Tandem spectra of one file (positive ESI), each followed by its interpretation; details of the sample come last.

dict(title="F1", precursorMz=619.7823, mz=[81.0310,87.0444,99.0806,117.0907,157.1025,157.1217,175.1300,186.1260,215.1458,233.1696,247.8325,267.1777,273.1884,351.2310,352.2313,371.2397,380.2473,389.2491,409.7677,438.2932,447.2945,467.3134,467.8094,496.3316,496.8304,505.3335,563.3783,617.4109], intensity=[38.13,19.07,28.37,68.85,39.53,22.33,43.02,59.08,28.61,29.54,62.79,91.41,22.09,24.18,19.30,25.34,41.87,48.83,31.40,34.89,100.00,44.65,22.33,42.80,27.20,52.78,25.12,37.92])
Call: Low-mass fragments fit 99.0806 C6H11O+, 87.0444 C4H7O2+. No confident formula. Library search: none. Eluted at 574 s.

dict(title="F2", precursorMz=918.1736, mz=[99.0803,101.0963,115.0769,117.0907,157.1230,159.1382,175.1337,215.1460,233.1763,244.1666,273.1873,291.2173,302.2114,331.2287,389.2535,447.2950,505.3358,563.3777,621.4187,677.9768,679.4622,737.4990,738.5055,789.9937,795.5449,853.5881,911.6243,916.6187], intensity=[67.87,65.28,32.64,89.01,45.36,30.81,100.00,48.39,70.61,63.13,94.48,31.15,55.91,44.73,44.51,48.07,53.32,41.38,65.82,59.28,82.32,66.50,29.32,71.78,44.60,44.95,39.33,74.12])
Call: Low-mass fragments fit 159.1382 C9H19O2+, 157.1230 C9H17O2+, 101.0963 C6H13O+. No confident formula. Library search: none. Eluted at 574 s.

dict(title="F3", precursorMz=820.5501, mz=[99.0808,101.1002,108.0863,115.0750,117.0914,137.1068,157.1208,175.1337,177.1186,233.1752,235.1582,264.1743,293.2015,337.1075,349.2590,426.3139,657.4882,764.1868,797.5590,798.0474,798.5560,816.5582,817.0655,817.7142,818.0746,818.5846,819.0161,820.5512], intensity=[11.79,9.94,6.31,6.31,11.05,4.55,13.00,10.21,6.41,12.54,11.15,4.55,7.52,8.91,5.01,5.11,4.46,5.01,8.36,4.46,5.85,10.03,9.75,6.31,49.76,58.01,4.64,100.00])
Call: Low-mass fragments fit 137.1068 C8H13N2+, 117.0914 C6H13O2+, 99.0808 C6H11O+. No confident formula. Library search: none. Eluted at 576 s.

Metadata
Species: Homo sapiens
Mass spectrometer: maXis
Sample metadata: material: feces
Dataset: Danone fermentation study
